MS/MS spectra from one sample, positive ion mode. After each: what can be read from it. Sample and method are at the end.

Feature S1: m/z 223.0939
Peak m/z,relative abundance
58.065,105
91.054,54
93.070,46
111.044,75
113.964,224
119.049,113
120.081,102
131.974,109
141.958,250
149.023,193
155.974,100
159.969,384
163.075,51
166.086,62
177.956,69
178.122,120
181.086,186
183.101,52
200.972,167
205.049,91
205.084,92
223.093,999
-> Neutral losses: H2O to 205.084. By mass alone: 120.081 C8H10N+, 111.044 C6H7O2+, 93.070 C7H9+, 58.065 C3H8N+. RT = 0.8 min

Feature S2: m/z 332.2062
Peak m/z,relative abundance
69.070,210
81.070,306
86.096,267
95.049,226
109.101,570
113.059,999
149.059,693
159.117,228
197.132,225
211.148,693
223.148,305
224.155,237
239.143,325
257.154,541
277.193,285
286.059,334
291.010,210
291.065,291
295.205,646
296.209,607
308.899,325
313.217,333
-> Ion formula probably C16H30NO6+. RT = 0.8 min

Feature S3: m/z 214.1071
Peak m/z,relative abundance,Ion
57.070,107,C4H9+ loss of C6H7NO4
85.065,66,C5H9O+ loss of C5H7NO3
86.096,55,C5H12N+ loss of C5H4O4
95.049,35,
135.091,37,
137.059,30,
139.073,234,
149.940,44,
151.073,366,
153.089,29,
154.086,31,
155.034,67,C7H7O4+ loss of C3H9N
155.070,180,C8H11O3+ loss of C2H5NO
163.073,34,
172.043,39,
172.097,999,C8H14NO3+ loss of C2H2O
173.100,46,
177.102,64,
179.070,39,
195.114,40,
197.080,45,C10H13O4+ loss of NH3
214.107,227,C10H16NO4+ precursor
-> C10H16NO4+; most likely C10H15NO4 as [M+H]+. No structure assigned. RT = 0.8 min

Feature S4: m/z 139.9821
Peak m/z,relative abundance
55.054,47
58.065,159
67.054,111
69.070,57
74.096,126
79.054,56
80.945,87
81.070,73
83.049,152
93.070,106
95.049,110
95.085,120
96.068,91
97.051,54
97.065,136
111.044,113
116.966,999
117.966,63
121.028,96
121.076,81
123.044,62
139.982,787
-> No confident match or formula. RT = 0.8 min

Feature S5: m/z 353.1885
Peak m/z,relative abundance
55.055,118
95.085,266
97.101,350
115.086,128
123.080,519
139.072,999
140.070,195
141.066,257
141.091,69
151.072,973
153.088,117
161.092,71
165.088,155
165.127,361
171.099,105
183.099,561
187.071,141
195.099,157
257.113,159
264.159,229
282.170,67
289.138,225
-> By mass alone: 165.127 C11H17O+, 161.092 C6H13N2O3+, 141.091 C8H13O2+, 141.066 C6H9N2O2+, 123.080 C8H11O+, 115.086 C5H11N2O+, 97.101 C7H13+, 95.085 C7H11+, 55.055 C4H7+. RT = 0.8 min

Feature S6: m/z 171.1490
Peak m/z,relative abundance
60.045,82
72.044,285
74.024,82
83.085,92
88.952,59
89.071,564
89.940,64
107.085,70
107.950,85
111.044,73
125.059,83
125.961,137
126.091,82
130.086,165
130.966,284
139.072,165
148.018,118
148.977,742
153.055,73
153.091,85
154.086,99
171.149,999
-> Ion formula probably C9H19N2O+. RT = 0.8 min

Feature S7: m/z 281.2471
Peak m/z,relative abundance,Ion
55.055,161,C4H7+
57.070,178,C4H9+
67.054,130,C5H7+
69.070,372,C5H9+
81.070,267,C6H9+
83.085,357,C6H11+ loss of C12H22O2
95.085,316,C7H11+ loss of C11H22O2
97.101,480,C7H13+ loss of C11H20O2
109.101,189,C8H13+ loss of C10H20O2
111.117,173,C8H15+ loss of C10H18O2
113.096,140,C7H13O+ loss of C11H20O
120.066,118,
123.117,117,C9H15+ loss of C9H18O2
133.101,127,C10H13+ loss of C8H20O2
136.062,999,
141.091,153,C8H13O2+ loss of C10H20
147.117,136,C11H15+ loss of C7H18O2
158.985,170,
162.041,695,
165.127,140,C11H17O+ loss of C7H16O
245.226,283,C18H29+ loss of 2 H2O
263.237,298,C18H31O+ loss of H2O
-> Ion formula C18H33O2+; adduct and structure open. RT = 0.8 min

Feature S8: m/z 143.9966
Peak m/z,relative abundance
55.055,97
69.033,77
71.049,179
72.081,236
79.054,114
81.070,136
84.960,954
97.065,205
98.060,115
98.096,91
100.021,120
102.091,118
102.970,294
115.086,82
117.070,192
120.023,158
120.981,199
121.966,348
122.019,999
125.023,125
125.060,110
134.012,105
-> By mass alone: 69.033 C4H5O+. RT = 0.8 min

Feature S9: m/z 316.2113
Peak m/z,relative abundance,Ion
57.070,16,
84.081,24,
85.065,39,C5H9O+
99.044,17,
102.091,45,C5H12NO+
115.039,34,C5H7O3+
123.117,37,C9H15+ loss of C7H15NO5
144.065,19,
159.065,141,C7H11O4+ loss of C9H19NO
176.092,192,C7H14NO4+ loss of C9H16O
216.123,716,C10H18NO4+ loss of C6H12O
217.126,45,
260.149,15,
316.211,999,C16H30NO5+ precursor
-> Tentatively COC(=O)CCC(=O)OCCN1C(C)(C)CC(O)CC1(C)C (C16H29NO5, [M+H]+). RT = 0.8 min.
Structure candidates for C16H29NO5 [M+H]+, most likely first: COC(=O)CCC(=O)OCCN1C(C)(C)CC(O)CC1(C)C: 66%; C=C(CC(=O)OC)OOCCN1C(C)(C)CC(O)CC1(C)C: 6%; COC(=O)CCC(=O)OCCN1C(C)(C)CCC(O)C1(C)C: 3%; other: 25%

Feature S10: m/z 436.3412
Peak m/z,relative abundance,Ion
57.070,99,C4H9+
71.085,181,C5H11+
113.132,24,
149.023,999,C8H5O3+
150.027,32,
167.034,155,C8H7O4+
-> C26H46NO4+; most likely C26H42O4 as [M+NH4]+. No structure assigned. Class: Benzene and substituted derivatives. RT = 0.8 min.
Structure candidates for C26H42O4 [M+NH4]+, most likely first: Dinonyl phthalate, CCCCCCCCCOC(=O)c1ccccc1C(=O)OCCCCCCCCC: 11%; Octyl decyl phthalate, CCCCCCCCCCOC(=O)c1ccccc1C(=O)OCCCCCCCC: 5%; 1-O-heptyl 2-O-undecyl benzene-1,2-dicarboxylate, CCCCCCCCCCCOC(=O)c1ccccc1C(=O)OCCCCCCC: 4%; bis(2-ethylheptyl) benzene-1,2-dicarboxylate, CCCCCC(CC)COC(=O)c1ccccc1C(=O)OCC(CC)CCCCC: 3%; other: 77%

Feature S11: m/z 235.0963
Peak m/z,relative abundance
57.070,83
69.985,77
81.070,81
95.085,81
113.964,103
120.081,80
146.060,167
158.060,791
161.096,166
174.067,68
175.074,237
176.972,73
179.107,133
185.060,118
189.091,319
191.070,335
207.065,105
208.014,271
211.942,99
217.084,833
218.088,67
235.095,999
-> C13H15O4+; most likely C13H14O4 as [M+H]+. No structure assigned. RT = 0.8 min

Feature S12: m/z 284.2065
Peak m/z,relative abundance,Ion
55.055,33,
57.070,93,C4H9+
69.070,57,C5H9+
71.086,75,C5H11+
81.070,55,C6H9+
83.085,57,C6H11+
85.101,36,
89.060,510,C4H9O2+ loss of C8H21NO4
95.085,49,C7H11+ loss of C5H19NO6
97.101,53,C7H13+ loss of C5H17NO6
107.086,32,
109.101,40,
121.101,47,
123.080,34,
133.086,378,C6H13O3+ loss of C6H17NO3
135.117,39,
149.132,34,
151.097,38,
177.112,62,
239.149,999,C10H23O6+ loss of C2H7N
240.152,56,
247.241,34,
-> C12H30NO6+; most likely C12H26O6 as [M+NH4]+. No structure assigned. RT = 0.9 min.
Structure candidates for C12H26O6 [M+NH4]+, most likely first: 3,6,9,12,15-Pentaoxaheptadecan-1-ol, CCOCCOCCOCCOCCOCCO: 11%; other: 89%

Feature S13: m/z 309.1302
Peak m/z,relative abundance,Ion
97.028,25,
136.062,999,C5H6N5+ loss of C7H11NO4
175.060,67,
205.080,31,
244.885,32,
245.046,22,
269.069,20,
286.086,31,
287.079,42,
309.130,956,C12H17N6O4+ precursor
-> Ion formula probably C12H17N6O4+. RT = 0.9 min.
Structure candidates for C12H16N6O4 [M+H]+, most likely first: NECA, CCNC(=O)C1OC(n2cnc3c(N)ncnc32)C(O)C1O: 30%; other: 70%

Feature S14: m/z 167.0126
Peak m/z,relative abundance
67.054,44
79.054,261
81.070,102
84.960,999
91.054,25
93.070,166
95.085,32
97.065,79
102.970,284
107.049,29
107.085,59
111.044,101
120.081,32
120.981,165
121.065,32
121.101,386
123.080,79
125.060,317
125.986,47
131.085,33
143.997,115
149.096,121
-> Probably not a sample metabolite as such: calcium adduct ion, CaC5H7N2O2+. A better scan would help confirm this. RT = 0.9 min

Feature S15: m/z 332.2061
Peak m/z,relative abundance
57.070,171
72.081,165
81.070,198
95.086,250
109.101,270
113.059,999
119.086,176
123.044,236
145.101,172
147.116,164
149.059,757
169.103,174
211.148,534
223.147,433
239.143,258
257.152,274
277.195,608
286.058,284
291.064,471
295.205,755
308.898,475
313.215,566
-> Ion formula probably C16H30NO6+. A better scan would help confirm this. RT = 0.9 min

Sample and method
Organism or sample type: Alternaria
Mass spectrometer: Q Exactive
Material: fungal culture extract
Extract: ethyl acetate
Method: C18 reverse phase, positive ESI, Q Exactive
Time: 3 weeks
Data set: Chemical and Genetic Fungal Diversity
MassIVE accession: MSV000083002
